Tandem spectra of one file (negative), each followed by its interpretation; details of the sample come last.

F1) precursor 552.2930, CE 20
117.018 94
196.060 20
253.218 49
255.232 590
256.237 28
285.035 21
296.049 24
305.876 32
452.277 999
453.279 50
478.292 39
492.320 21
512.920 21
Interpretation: Formula candidates: C28H46N3O4S2- (score 0.38, explains 71%). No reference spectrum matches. Retention time: 2.0 min.

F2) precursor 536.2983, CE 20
78.959 105 O3P-
84.009 43 C3H2NO2-
85.006 61 H6O3P-
103.880 50
117.014 35
227.934 92
260.234 60
339.318 48
343.305 42
362.006 70
372.214 44 C15H35NO7P-
436.282 999 C21H43NO6P-
437.284 76
438.933 58
446.405 57
451.478 44
476.317 57
536.295 92 C25H47NO9P- precursor
Interpretation: Tentative composition C25H47NO9P-. Retention time: 2.3 min.

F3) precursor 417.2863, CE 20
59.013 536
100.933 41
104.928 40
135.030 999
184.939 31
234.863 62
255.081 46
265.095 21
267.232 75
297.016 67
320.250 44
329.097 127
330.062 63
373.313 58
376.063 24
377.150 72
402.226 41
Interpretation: Fragments with one fitting formula: 59.013 C2H3O2-. Formula candidates: C23H37N4O3- (score 0.23, explains 37%). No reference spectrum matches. Retention time: 1.9 min.

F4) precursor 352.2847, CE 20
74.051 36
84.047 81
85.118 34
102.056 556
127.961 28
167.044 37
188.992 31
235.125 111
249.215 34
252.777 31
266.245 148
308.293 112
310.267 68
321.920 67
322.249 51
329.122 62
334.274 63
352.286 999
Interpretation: C21H38NO3-; most likely C21H39NO3 as [M-H]-. No structure assigned. Retention time: 2.1 min.

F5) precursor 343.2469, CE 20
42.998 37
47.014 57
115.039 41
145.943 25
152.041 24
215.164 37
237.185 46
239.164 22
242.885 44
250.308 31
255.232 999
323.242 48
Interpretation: Formula candidates: C19H35O5- (score 0.52, explains 49%). Assuming C19H35O5-: fragments: 255.232 C16H31O2-, 237.185 C15H25O2-, 115.039 C5H7O3-, 47.014 CH3O2-. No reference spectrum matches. Retention time: 2.3 min.

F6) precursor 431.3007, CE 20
59.014 999 C2H3O2-
71.012 28
106.995 36
109.894 23
263.237 59 C18H31O-
285.173 33
288.906 25
295.267 31
302.016 32
313.286 55
325.181 46
351.804 29
368.308 61
385.309 42
392.005 21
Interpretation: Tentative composition C23H43O7-. Retention time: 2.0 min.

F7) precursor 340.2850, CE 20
59.015 76 C2H3O2-
71.051 82 C4H7O-
80.051 33 C5H6N-
84.044 38
94.069 31
98.060 230 C5H8NO-
143.172 25
176.147 20
176.988 120
195.875 53
199.001 79
278.279 39
296.203 44
309.061 59
310.273 65
322.276 583 C20H36NO2- loss of H2O
334.871 66
340.284 999 C20H38NO3- precursor
Interpretation: C20H38NO3-; most likely C20H39NO3 as [M-H]-. No structure assigned. Retention time: 2.2 min.

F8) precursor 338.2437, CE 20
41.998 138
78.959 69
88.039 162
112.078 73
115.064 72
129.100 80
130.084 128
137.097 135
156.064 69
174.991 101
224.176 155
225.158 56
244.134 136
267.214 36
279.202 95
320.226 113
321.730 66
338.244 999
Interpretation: Fragments with one fitting formula: 137.097 C9H13O-. No confident formula. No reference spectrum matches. Retention time: 2.0 min.

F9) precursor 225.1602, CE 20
61.989 72
82.068 125
83.051 999 C5H7O-
85.115 56
93.034 45 C6H5O-
95.048 94
101.955 32
112.078 57
121.001 35
136.004 27
137.027 21
142.952 87
205.941 90
206.936 97
220.219 86
223.210 53
225.160 401 C12H21N2O2- precursor
Interpretation: C12H21N2O2-; most likely C12H22N2O2 as [M-H]-. No structure assigned. Retention time: 1.9 min.
Ranked candidates for C12H22N2O2 [M-H]-: 0.26 1,8-diazacyclotetradeca-7,14-diene-7,14-diol, OC1=NCCCCCC(O)=NCCCCC1; 0.74 other

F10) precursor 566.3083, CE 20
77.060 41
111.081 86 C7H11O-
131.035 517 C5H7O4-
196.038 123 C5H11NO5P-
255.232 166 C16H31O2-
263.068 66 C10H16O6P-
305.305 71
310.070 69
362.792 51
381.150 40
452.275 381 C21H43NO7P-
452.697 35
453.275 44 C25H42O5P-
506.260 35
515.230 41
547.287 39
548.329 62
566.309 999 C26H49NO10P- precursor
Interpretation: Probably PE 21:1;O2, C26H50NO10P, as [M-H]-. Retention time: 2.0 min.

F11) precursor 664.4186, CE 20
122.995 37
125.098 243 C8H13O-
187.095 83
201.113 553 C10H17O4-
237.169 36 C11H25O5-
255.181 45
255.232 499 C16H31O2-
275.135 48
284.112 85
351.283 57
482.137 44
506.292 40
567.280 45
586.188 65
605.345 163 C30H54O10P- loss of C3H9N
613.084 56
632.404 106
664.418 999 C33H63NO10P- precursor
Interpretation: Tentatively the lipid PC 25:1;O2 (C33H64NO10P, [M-H]-). Retention time: 2.2 min.

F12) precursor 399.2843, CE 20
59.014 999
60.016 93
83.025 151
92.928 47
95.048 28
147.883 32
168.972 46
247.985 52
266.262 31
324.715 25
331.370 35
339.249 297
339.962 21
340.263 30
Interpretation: Fragments with one fitting formula: 83.025 C3H3N2O-, 59.014 C2H3O2-. Formula candidates: C21H39N2O5- (score 0.14, explains 36%). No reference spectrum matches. Retention time: 2.2 min.

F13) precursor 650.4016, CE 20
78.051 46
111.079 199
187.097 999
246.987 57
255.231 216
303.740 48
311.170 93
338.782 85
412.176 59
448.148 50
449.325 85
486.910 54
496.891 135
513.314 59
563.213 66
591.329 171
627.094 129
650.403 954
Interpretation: Precursor loses C3H9N to 591.329. Formula candidates: C34H56N3O9- (score 0.31, explains 56%). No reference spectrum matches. Retention time: 2.1 min.

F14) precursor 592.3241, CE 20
60.958 84
113.023 98
129.053 197
131.034 999 C5H7O4-
145.049 116
196.036 123
228.154 94
281.185 87
281.249 260 C18H33O2-
302.949 172
339.253 191 C20H35O4-
403.907 172
430.296 137 C26H40NO4-
447.960 176
472.900 85
478.297 449
580.564 86
592.326 983 C28H51NO10P- precursor
Interpretation: Tentative composition C28H51NO10P-. Retention time: 2.1 min.

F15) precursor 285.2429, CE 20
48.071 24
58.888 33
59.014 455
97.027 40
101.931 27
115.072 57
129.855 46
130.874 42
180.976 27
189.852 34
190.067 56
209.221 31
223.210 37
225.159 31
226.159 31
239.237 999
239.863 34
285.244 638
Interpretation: Precursor loses CH2O2 to 239.237. Formula candidates: C17H33O3- (score 0.91, explains 37%). Assuming C17H33O3-: fragment formulas: 239.237 C16H31O-, 59.014 C2H3O2-. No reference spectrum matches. Retention time: 2.3 min.

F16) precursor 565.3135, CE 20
69.035 48 C4H5O-
85.006 27
87.044 61 C4H7O2-
101.025 37 C4H5O3-
113.025 141 C5H5O3-
131.034 749 C5H7O4-
145.050 34 C6H9O4-
167.010 56
281.044 47
283.264 240 C18H35O2-
299.060 39
340.888 27
435.380 34
451.283 629 C22H44O7P-
452.283 52
480.589 33
481.290 28
565.314 999 C27H50O10P- precursor
Interpretation: Tentative composition C27H50O10P-. Retention time: 2.4 min.

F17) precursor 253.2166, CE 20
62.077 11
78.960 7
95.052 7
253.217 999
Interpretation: Composition C16H29O2-; not identified further. Retention time: 2.3 min.

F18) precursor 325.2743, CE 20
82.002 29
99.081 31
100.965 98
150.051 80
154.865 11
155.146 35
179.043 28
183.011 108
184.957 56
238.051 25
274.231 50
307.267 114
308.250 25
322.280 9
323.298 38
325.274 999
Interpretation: Tentative composition C20H37O3-. Retention time: 2.4 min.

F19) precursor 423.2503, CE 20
167.011 76 C4H8O5P-
185.021 30
255.232 999 C16H31O2-
256.237 35
423.252 70 C20H40O7P- precursor
Interpretation: Tentatively CCCCCCCCCCCCCCCC(=O)OCC(O)COP(=O)(O)OC or a related isomer (C20H41O7P, [M-H]-). Class: Glycerophospholipids. Retention time: 2.4 min.
Ranked candidates for C20H41O7P [M-H]-: 0.56 CCCCCCCCCCCCCCCC(=O)OCC(O)COP(=O)(O)OC; 0.04 CCCCCCCCCCCCCCCC(=O)OC(CO)COP(=O)(O)OC (in silico); 0.04 (2-methoxy-3-phosphonooxypropyl) hexadecanoate, CCCCCCCCCCCCCCCC(=O)OCC(COP(=O)(O)O)OC; 0.36 other

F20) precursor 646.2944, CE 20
143.068 48 C5H12NaO3-
152.996 232
156.013 40
211.096 105
280.022 110
288.729 47
347.853 45
530.285 71 C24H46NNaO8P-
546.280 999
547.287 112
547.507 44
559.266 192
559.656 82
560.042 32
560.273 40
578.540 37
582.567 53
646.295 435 C28H50NNaO12P- precursor
Interpretation: Tentatively the lipid PS 22:1;O2 (C28H52NO12P, [M+Na-2H]-). This ion alone may not settle the call. Retention time: 2.2 min.

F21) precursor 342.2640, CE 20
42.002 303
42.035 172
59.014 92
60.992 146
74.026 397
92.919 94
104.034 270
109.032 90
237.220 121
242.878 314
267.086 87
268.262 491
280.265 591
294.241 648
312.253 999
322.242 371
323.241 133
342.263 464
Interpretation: Precursor loses CH2O to 312.253. Fragments with one fitting formula: 59.014 C2H3O2-, 42.035 C2H4N-. No confident formula. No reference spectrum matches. Retention time: 2.0 min.

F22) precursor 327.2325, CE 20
59.014 999 C2H3O2-
71.016 130
107.085 101
121.098 93
135.114 60
149.134 80 C11H17-
163.078 131
167.107 108 C10H15O2-
175.148 67
193.117 116
213.162 96
242.986 131
249.184 214
281.246 76
283.075 118
283.244 266 C21H31- loss of CO2
309.239 124
327.233 183 C22H31O2- precursor
Interpretation: Tentatively the lipid FA 22:6 (C22H32O2, [M-H]-). Retention time: 2.4 min.

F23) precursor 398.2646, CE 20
41.999 46 CNO-
59.014 999 C2H3O2-
99.009 35
118.050 38
176.110 25
200.229 30
229.211 58
264.903 38
299.263 40
317.960 54
320.237 28
336.399 24
338.245 854 C18H32N3O3- loss of C2H4O2
339.248 42
351.062 27
Interpretation: Tentative composition C20H36N3O5-. Retention time: 2.3 min.

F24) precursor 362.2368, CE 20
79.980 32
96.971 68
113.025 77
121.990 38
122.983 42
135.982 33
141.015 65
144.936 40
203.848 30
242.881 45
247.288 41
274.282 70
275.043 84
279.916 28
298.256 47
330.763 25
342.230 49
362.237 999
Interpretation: Precursor loses HF to 342.230. Fragments with one fitting formula: 113.025 C5H5O3-. No confident formula. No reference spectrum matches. Retention time: 1.9 min.

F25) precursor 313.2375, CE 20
65.002 29
75.009 999 C2H3O3-
229.831 23
255.232 320 C16H31O2- loss of C2H2O2
295.225 23
313.241 38 C18H33O4- precursor
Interpretation: Tentative composition C18H33O4-. Retention time: 2.4 min.

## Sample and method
Source given for the study: Mesocricetus auratus
Mass spectrometer: Agilent 6545 QTOF
Study design: Untargeted lipidomics of Syrian hamster brain across hibernation stages: torpor, arousal and euthermic control. The study uses iterative MS/MS to annotate brain lipids and re-identify a methylated lysophosphatidic acid that increases in torpor.
Preparation in this study: Right brain hemisphere snap-frozen, lipids extracted at CEMBIO; reversed-phase UHPLC (Poroshell 120 EC-C18) with Agilent 6545 QTOF-MS, positive and negative ESI, iterative MS/MS.
This injection: chromatography: Reversed phase; Agilent InfinityLab Poroshell 120 EC-C18 (100 x 3mm,2.7um); material: Brain
Title: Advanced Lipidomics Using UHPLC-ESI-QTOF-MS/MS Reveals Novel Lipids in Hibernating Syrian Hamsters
